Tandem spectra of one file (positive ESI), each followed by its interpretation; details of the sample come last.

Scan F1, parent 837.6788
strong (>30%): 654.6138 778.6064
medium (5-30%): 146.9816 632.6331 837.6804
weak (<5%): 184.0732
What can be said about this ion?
Likely the lipid SM 42:1;O2 (C47H95N2O6P, [M+Na]+). Confidence 0.83. Elutes at 3740 s.
Peak assignments: 146.9816 C2H5NaO4P+; 632.6331 C42H82NO2+; 654.6138 C42H81NNaO2+; 778.6064 C44H86NNaO6P+ (C3H9N lost); 837.6804 precursor

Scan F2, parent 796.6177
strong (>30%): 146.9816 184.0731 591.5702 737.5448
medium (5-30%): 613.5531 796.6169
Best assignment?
Ion formula probably C44H88NNaO7P+. Confidence 0.80. Elutes at 3758 s.
Peak assignments: 146.9816 C2H5NaO4P+; 591.5702 C39H75O3+; 737.5448 C41H79NaO7P+ (C3H9N lost); 796.6169 precursor

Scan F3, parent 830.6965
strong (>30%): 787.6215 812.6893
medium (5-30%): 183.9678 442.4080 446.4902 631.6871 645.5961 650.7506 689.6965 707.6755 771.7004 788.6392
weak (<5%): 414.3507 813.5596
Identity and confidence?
Ion formula probably C48H97NO7P+. Some main peaks are unassigned, so the spectrum may be mixed. Elutes at 3772 s.

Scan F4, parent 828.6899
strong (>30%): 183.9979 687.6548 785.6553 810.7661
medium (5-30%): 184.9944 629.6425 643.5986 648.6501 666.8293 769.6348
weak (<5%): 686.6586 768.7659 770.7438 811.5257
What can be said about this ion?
Ion formula probably C48H94NO9+. A better scan would help confirm this. Some main peaks are unassigned, so the spectrum may be mixed. Elutes at 3764 s.

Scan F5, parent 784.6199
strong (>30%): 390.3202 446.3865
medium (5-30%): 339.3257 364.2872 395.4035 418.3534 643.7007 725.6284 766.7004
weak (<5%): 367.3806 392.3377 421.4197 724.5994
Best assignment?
Composition C45H87NO7P+; not identified further. Class: Glycerophospholipids. A better scan would help confirm this. Confidence 0.97. Elutes at 3796 s.
Peak assignments: 339.3257 C22H43O2+; 724.5994 C43H83NO5P+ (C2H4O2 lost)

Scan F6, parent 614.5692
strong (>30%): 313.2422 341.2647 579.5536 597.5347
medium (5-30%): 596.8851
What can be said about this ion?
Composition C37H76NO5+; not identified further. A better scan would help confirm this. Elutes at 3802 s.

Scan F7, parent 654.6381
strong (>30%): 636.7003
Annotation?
Ion formula probably C41H84NO4+. Some main peaks are unassigned, so the spectrum may be mixed. Elutes at 3751 s.

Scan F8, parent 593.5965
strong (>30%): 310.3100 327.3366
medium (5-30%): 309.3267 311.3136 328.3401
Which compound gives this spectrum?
Likely CCCCCCCCCCCCCCCCCC(=O)NCCNC(=O)CCCCCCCCCCCCCCCCC or a close isomer (C38H76N2O2, [M+H]+). Class: Fatty Acyls. Confidence 0.75. Elutes at 3765 s.
Peak assignments: 309.3267 C20H41N2+; 310.3100 C20H40NO+; 327.3366 C20H43N2O+
Chance of each structure for C38H76N2O2 [M+H]+: CCCCCCCCCCCCCCCCCC(=O)NCCNC(=O)CCCCCCCCCCCCCCCCC (0.75); other (0.25)

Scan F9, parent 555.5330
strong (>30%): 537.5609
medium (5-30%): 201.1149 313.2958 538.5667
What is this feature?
Ion formula probably C35H71O4+. A better scan would help confirm this. Some main peaks are unassigned, so the spectrum may be mixed. Elutes at 3803 s.

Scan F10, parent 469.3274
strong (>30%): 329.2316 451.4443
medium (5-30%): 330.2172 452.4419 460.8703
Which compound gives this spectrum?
Ion formula probably C26H41N6O2+. Elutes at 3724 s.

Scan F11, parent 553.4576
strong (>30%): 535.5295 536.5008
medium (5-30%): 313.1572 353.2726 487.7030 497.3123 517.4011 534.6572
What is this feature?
Composition C35H62NaO3+; not identified further. This ion alone may not settle the call. Elutes at 3742 s.

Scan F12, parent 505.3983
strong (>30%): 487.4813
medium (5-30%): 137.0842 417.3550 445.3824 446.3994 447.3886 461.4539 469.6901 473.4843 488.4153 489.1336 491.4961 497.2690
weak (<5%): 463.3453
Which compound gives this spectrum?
Ion formula probably C30H53N2O4+. A better scan would help confirm this. Elutes at 3723 s.

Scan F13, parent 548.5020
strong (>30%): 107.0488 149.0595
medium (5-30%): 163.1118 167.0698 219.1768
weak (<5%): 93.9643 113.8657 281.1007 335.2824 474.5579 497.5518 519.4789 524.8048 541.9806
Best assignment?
Likely Irganox 1076, CCCCCCCCCCCCCCCCCCOC(=O)CCc1cc(C(C)(C)C)c(O)c(C(C)(C)C)c1 or a close isomer (C35H62O3, [M+NH4]+). Confidence 0.80. Elutes at 3730 s.
Peak assignments: 107.0488 C7H7O+; 149.0595 C9H9O2+; 163.1118 C11H15O+; 167.0698 C9H11O3+
Chance of each structure for C35H62O3 [M+NH4]+: Irganox 1076, CCCCCCCCCCCCCCCCCCOC(=O)CCc1cc(C(C)(C)C)c(O)c(C(C)(C)C)c1 (0.80); other (0.20)

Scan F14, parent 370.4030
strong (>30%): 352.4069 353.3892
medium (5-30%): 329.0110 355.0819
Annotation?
Ion formula probably C24H52NO+. A better scan would help confirm this. Elutes at 3725 s.

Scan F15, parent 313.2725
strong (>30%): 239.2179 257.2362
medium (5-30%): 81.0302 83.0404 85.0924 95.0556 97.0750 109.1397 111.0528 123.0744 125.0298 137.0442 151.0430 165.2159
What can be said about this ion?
Composition C19H37O3+; not identified further. A better scan would help confirm this. Elutes at 3804 s.

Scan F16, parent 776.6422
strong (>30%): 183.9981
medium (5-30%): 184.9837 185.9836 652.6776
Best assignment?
Ion formula probably C44H89NO7P+. What was isolated is the M+2 isotope of that ion. Elutes at 3758 s.

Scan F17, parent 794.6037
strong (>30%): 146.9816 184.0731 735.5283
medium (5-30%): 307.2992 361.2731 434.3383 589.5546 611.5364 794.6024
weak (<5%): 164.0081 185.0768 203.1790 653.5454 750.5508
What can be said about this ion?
Likely the lipid PC O-38:5 (C46H84NO7P, [M+H]+). Confidence 0.89. Elutes at 3761 s.
Peak assignments: 184.0731 C5H15NO4P+; 307.2992 C21H39O+; 361.2731 C23H37O3+; 434.3383 C23H49NO4P+; 589.5546 C39H73O3+; 611.5364 C41H71O3+; 735.5283 C43H76O7P+ (C3H9N lost); 794.6024 precursor

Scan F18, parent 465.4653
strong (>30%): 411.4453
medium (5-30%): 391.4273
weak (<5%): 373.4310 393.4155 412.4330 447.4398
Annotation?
Ion formula probably C31H61O2+. This ion alone may not settle the call. Elutes at 3768 s.

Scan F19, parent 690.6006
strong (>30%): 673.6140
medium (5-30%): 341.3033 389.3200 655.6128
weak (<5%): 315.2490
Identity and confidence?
Likely inorganic or metal-containing ion. Confidence 0.80. Elutes at 3801 s.

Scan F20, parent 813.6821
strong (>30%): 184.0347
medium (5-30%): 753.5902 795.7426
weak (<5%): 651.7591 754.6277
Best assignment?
Ion formula probably C47H94N2O6P+. This ion alone may not settle the call. Some main peaks are unassigned, so the spectrum may be mixed. Elutes at 3734 s.

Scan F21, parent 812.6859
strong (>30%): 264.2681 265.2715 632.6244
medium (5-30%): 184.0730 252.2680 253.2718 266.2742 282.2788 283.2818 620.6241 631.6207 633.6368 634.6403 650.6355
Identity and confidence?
Ion formula probably C48H95NO6P+. This ion alone may not settle the call. Confidence 0.55. Elutes at 3771 s.
Peak assignments: 184.0730 C5H15NO4P+; 252.2680 C17H34N+; 264.2681 C18H34N+; 282.2788 C18H36NO+

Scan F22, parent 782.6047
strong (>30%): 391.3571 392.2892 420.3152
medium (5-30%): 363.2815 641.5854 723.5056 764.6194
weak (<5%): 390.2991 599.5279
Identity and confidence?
Ion formula probably C45H85NO7P+. Confidence 0.62. Elutes at 3747 s.
Peak assignments: 391.3571 C26H47O2+; 641.5854 C43H77O3+

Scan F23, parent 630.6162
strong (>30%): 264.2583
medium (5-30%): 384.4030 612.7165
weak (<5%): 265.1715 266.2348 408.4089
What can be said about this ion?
Ion formula probably C42H80NO2+. A better scan would help confirm this. Some main peaks are unassigned, so the spectrum may be mixed. Elutes at 3775 s.

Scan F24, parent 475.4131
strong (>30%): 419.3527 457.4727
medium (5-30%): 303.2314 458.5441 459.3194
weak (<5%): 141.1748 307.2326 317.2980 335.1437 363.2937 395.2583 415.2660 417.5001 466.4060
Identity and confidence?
Ion formula probably C31H55O3+. Confidence 0.78. Elutes at 3743 s.
Peak assignments: 303.2314 C20H31O2+; 419.3527 C27H47O3+ (C4H8 lost)

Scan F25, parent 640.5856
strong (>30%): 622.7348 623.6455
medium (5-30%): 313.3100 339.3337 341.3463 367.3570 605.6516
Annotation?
Ion formula probably C39H78NO5+. Some main peaks are unassigned, so the spectrum may be mixed. Elutes at 3808 s.

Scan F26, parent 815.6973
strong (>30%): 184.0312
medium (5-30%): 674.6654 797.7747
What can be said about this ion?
Ion formula probably C47H96N2O6P+. Confidence 0.73. Elutes at 3789 s.

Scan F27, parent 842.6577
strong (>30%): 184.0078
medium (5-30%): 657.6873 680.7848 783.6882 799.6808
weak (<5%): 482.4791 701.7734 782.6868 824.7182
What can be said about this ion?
Ion formula probably C48H93NO8P+. A better scan would help confirm this. Elutes at 3750 s.

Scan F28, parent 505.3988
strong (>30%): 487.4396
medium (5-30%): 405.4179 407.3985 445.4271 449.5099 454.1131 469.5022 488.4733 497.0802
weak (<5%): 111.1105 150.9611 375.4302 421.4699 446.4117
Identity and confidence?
Ion formula probably C30H53N2O4+. A better scan would help confirm this. Elutes at 3794 s.

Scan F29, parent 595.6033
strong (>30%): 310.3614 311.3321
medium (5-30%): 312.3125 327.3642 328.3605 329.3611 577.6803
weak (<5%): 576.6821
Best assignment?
Ion formula probably C38H77N2O2+. What was isolated is the M+2 isotope of that ion. Elutes at 3772 s.

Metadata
Source: Homo sapiens
Acquired on: LTQ Orbitrap Velos
Material: Calu-3 2B4 cells
Time: 3 hours
Method: lipidomics, positive mode
Treatment: MERS-CoV delta35 mutant infection
Study: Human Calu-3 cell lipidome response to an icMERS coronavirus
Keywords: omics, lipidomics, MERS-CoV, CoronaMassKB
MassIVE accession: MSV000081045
